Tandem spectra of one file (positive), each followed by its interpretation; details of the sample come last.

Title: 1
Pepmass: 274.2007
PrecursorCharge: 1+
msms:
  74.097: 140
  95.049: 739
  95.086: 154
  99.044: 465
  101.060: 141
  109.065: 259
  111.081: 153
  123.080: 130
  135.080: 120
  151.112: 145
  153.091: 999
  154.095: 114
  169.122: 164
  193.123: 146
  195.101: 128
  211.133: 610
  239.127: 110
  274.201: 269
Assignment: Ion formula probably C14H28NO4+. Estimated probability 0.69. RT 100 s.
Peaks: 274.201 C14H28NO4+ (precursor); 211.133 C12H19O3+ loss of C2H9NO; 193.123 C12H17O2+ loss of C2H11NO2; 169.122 C10H17O2+; 135.080 C9H11O+; 111.081 C7H11O+; 109.065 C7H9O+; 101.060 C5H9O2+; 99.044 C5H7O2+; 95.086 C7H11+; 95.049 C6H7O+

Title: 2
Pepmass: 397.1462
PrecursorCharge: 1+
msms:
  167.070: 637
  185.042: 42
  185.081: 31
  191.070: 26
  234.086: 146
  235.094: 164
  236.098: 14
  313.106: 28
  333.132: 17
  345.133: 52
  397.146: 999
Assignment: [M+Na]+ of C17H26O9; a weak lead is Dihydrosyringin, COc1cc(CCCO)cc(OC)c1OC1OC(CO)C(O)C(O)C1O or something close to it. Estimated probability 0.51. RT 100 s.
Peaks: 397.146 C17H26NaO9+ (precursor); 235.094 C11H16NaO4+; 234.086 C11H15NaO4+•; 191.070 C11H11O3+; 185.081 C9H13O4+; 185.042 C6H10NaO5+; 167.070 C9H11O3+
Ranked candidates for C17H26O9 [M+Na]+: 0.41 Dihydrosyringin, COc1cc(CCCO)cc(OC)c1OC1OC(CO)C(O)C(O)C1O; 0.59 not listed

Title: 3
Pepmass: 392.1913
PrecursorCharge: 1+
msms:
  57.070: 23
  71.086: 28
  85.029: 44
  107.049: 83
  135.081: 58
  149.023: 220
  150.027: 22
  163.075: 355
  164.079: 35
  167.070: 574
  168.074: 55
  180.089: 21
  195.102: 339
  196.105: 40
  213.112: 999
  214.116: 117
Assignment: [M+NH4]+ of C17H26O9; a weak lead is Dihydrosyringin, COc1cc(CCCO)cc(OC)c1OC1OC(CO)C(O)C(O)C1O or something close to it. Estimated probability 0.62. RT 101 s.
Peaks: 213.112 C11H17O4+; 195.102 C11H15O3+; 167.070 C9H11O3+; 163.075 C10H11O2+; 149.023 C8H5O3+; 135.081 C9H11O+; 107.049 C7H7O+; 85.029 C4H5O2+
Ranked candidates for C17H26O9 [M+NH4]+: 0.62 Dihydrosyringin, COc1cc(CCCO)cc(OC)c1OC1OC(CO)C(O)C(O)C1O; 0.38 not listed

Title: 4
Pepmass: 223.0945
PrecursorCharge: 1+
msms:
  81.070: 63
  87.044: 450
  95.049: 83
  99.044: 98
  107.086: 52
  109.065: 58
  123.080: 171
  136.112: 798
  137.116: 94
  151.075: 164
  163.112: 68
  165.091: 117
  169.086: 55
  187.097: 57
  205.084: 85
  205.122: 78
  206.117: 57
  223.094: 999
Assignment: Ion C10H16NaO4+, likely [M+Na]+ of C10H16O4; structure open. A better scan would help confirm this. Estimated probability 0.86. RT 101 s.
Peaks: 223.094 C10H16NaO4+ (precursor); 205.084 C10H14NaO3+ loss of H2O; 187.097 C9H15O4+ loss of CHNa; 169.086 C9H13O3+ loss of CH3NaO; 165.091 C10H13O2+ loss of H3NaO2; 151.075 C9H11O2+ loss of CH5NaO2; 109.065 C7H9O+; 107.086 C8H11+; 99.044 C5H7O2+; 95.049 C6H7O+; 87.044 C4H7O2+; 81.070 C6H9+

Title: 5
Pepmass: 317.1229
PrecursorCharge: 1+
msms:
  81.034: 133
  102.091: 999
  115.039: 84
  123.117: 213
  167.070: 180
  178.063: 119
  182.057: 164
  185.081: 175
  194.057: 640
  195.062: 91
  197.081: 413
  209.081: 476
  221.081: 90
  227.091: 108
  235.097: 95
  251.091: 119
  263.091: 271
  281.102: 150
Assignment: Ion C14H21O8+, likely [M+H]+ of C14H20O8; structure open. Estimated probability 0.96. RT 102 s.
Peaks: 281.102 C14H17O6+ loss of 2 H2O; 263.091 C14H15O5+ loss of 3 H2O; 251.091 C13H15O5+ loss of CH6O3; 235.097 C13H15O4+ loss of CH6O4; 227.091 C11H15O5+ loss of C3H6O3; 221.081 C12H13O4+ loss of C2H8O4; 209.081 C11H13O4+; 197.081 C10H13O4+; 194.057 C10H10O4+•; 185.081 C9H13O4+; 182.057 C9H10O4+•; 178.063 C10H10O3+•; 167.070 C9H11O3+; 123.117 C9H15+; 115.039 C5H7O3+; 81.034 C5H5O+

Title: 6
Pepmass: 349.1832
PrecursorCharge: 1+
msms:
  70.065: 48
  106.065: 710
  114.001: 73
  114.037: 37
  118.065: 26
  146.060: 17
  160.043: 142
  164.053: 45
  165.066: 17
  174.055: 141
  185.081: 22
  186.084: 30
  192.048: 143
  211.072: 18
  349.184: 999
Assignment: The ion is C14H30NaO8+. Another ion of the same compound would help confirm this. Some main peaks are unassigned, so the spectrum may be mixed. RT 102 s.

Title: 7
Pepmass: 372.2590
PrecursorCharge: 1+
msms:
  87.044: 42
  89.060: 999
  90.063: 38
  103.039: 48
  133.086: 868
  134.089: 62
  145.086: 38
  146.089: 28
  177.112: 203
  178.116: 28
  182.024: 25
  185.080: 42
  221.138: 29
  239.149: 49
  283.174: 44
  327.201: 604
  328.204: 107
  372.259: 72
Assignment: Ion C16H38NO8+, likely [M+NH4]+ of C16H34O8; structure open. Estimated probability 0.87. RT 103 s.
Peaks: 372.259 C16H38NO8+ (precursor); 327.201 C14H31O8+ loss of C2H7N; 283.174 C12H27O7+ loss of C4H11NO; 239.149 C10H23O6+; 185.080 C9H13O4+; 177.112 C8H17O4+; 133.086 C6H13O3+; 103.039 C4H7O3+; 89.060 C4H9O2+; 87.044 C4H7O2+
Ranked candidates for C16H34O8 [M+NH4]+: 0.30 CCOCCOCCOCCOCCOCCOCCOCCO; 0.05 CCC(O)COCCOCCOCCOCCOCCOCCO; 0.65 not listed

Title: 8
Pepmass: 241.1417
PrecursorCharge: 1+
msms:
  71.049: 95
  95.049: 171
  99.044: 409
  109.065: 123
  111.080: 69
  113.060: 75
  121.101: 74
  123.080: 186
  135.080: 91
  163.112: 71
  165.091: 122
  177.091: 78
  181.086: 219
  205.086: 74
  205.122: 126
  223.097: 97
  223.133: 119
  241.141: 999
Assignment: Fragments with one fitting formula: 121.101 C9H13+, 71.049 C4H7O+. RT 104 s.

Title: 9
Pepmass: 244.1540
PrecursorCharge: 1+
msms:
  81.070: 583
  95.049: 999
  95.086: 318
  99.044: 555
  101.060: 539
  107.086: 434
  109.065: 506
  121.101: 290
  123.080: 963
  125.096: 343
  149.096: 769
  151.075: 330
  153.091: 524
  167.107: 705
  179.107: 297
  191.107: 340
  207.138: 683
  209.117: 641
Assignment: Ion C12H22NO4+, likely [M+NH4]+ of C12H18O4; structure open. Estimated probability 0.86. RT 105 s.
Peaks: 209.117 C12H17O3+ loss of H2O + NH3; 191.107 C12H15O2+ loss of 2 H2O + NH3; 179.107 C11H15O2+ loss of CH7NO2; 167.107 C10H15O2+ loss of C2H7NO2; 153.091 C9H13O2+ loss of C3H9NO2; 151.075 C9H11O2+ loss of C3H11NO2; 149.096 C10H13O+ loss of C2H9NO3; 125.096 C8H13O+; 121.101 C9H13+; 109.065 C7H9O+; 107.086 C8H11+; 101.060 C5H9O2+; 99.044 C5H7O2+; 95.086 C7H11+; 95.049 C6H7O+; 81.070 C6H9+

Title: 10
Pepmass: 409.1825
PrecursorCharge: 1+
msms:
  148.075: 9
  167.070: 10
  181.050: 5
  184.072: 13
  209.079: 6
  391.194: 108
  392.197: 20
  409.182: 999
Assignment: Ion formula probably C19H30NaO8+. A better scan would help confirm this. RT 106 s.

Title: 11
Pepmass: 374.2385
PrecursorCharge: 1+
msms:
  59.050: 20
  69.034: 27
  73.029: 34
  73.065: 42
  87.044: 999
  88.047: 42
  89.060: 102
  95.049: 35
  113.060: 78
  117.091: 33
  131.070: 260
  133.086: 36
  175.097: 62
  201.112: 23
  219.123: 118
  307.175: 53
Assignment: Ion formula probably C15H36NO9+. Estimated probability 0.66. RT 106 s.
Peaks: 307.175 C14H27O7+ loss of CH9NO2; 175.097 C8H15O4+; 131.070 C6H11O3+; 113.060 C6H9O2+; 89.060 C4H9O2+; 87.044 C4H7O2+; 73.065 C4H9O+
Ranked candidates for C15H32O9 [M+NH4]+: 0.41 COC(O)COCCOCCOCCOCCOCCOCCO; 0.59 not listed

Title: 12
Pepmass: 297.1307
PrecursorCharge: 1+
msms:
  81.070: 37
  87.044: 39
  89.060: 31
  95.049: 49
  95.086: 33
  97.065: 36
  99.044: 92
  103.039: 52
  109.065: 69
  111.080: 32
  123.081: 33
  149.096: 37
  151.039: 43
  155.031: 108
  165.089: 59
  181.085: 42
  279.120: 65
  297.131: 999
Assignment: Ion C13H22NaO6+, likely [M+Na]+ of C13H22O6; structure open. Estimated probability 0.85. RT 107 s.
Peaks: 297.131 C13H22NaO6+ (precursor); 279.120 C13H20NaO5+ loss of H2O; 181.085 C10H13O3+; 165.089 C8H14NaO2+; 155.031 C5H8NaO4+; 151.039 C8H7O3+; 149.096 C10H13O+; 111.080 C7H11O+; 109.065 C7H9O+; 103.039 C4H7O3+; 99.044 C5H7O2+; 97.065 C6H9O+; 95.086 C7H11+; 95.049 C6H7O+; 89.060 C4H9O2+; 87.044 C4H7O2+; 81.070 C6H9+

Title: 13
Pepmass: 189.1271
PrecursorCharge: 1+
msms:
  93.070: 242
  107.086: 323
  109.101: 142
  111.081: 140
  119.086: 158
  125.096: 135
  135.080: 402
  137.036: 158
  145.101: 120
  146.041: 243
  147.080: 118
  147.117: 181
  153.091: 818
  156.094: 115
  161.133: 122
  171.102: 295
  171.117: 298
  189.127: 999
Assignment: Ion formula probably C13H17O+. Estimated probability 0.56. RT 107 s.
Peaks: 189.127 C13H17O+ (precursor); 171.117 C13H15+ loss of H2O; 161.133 C12H17+ loss of CO; 156.094 C12H12+•; 147.117 C11H15+ loss of C2H2O; 147.080 C10H11O+ loss of C3H6; 145.101 C11H13+ loss of C2H4O; 135.080 C9H11O+ loss of C4H6; 125.096 C8H13O+ loss of C5H4; 119.086 C9H11+ loss of C4H6O; 111.081 C7H11O+ loss of C6H6; 109.101 C8H13+ loss of C5H4O; 107.086 C8H11+ loss of C5H6O; 93.070 C7H9+ loss of C6H8O

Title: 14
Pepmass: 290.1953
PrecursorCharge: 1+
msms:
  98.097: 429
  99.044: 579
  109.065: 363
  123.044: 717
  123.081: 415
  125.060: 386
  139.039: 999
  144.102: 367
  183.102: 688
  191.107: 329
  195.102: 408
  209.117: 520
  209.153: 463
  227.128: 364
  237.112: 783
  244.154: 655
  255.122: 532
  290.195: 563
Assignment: Ion formula probably C14H28NO5+. A better scan would help confirm this. Estimated probability 0.72. RT 108 s.
Peaks: 290.195 C14H28NO5+ (precursor); 244.154 C12H22NO4+ loss of C2H6O; 227.128 C12H19O4+ loss of C2H9NO; 209.153 C13H21O2+ loss of CH7NO3; 209.117 C12H17O3+ loss of C2H11NO2; 195.102 C11H15O3+ loss of C3H13NO2; 191.107 C12H15O2+ loss of C2H13NO3; 144.102 C7H14NO2+; 139.039 C7H7O3+; 125.060 C7H9O2+; 123.044 C7H7O2+; 109.065 C7H9O+; 99.044 C5H7O2+; 98.097 C6H12N+

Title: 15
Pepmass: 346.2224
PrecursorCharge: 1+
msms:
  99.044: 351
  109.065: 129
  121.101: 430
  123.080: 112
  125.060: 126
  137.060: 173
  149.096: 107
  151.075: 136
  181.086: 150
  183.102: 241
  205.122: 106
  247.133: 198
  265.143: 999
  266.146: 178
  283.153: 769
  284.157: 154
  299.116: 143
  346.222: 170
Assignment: Ion formula probably C17H32NO6+. Estimated probability 0.59. RT 108 s.
Peaks: 346.222 C17H32NO6+ (precursor); 283.153 C15H23O5+ loss of C2H9NO; 265.143 C15H21O4+ loss of C2H11NO2; 247.133 C15H19O3+ loss of C2H13NO3; 183.102 C10H15O3+; 181.086 C10H13O3+; 151.075 C9H11O2+; 149.096 C10H13O+; 137.060 C8H9O2+; 125.060 C7H9O2+; 121.101 C9H13+; 109.065 C7H9O+; 99.044 C5H7O2+

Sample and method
Source: Homo sapiens
Mass spectrometer: Q Exactive
Run details: method: C18 reverse phase, positive ESI, Q Exactive; extract: ethanol-water (9:1); material: arm skin swab; time: day 12
Accession: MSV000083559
